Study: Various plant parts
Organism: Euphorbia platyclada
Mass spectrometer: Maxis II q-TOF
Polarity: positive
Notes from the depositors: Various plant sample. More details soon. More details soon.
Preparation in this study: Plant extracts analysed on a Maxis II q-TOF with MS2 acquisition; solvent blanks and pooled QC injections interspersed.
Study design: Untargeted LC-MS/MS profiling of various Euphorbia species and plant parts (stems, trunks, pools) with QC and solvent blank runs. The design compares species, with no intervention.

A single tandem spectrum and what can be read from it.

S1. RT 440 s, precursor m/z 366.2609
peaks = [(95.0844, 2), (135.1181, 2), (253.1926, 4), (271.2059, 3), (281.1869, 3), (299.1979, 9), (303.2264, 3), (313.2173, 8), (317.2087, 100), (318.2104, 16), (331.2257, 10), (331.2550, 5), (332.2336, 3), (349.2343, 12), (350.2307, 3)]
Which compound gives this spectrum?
Formula candidates: C21H36NO4+ 0.43; C16H36N3O6+ 0.25. Losses from the precursor: NH3 to 349.2343, H2O + NH3 to 331.2257.
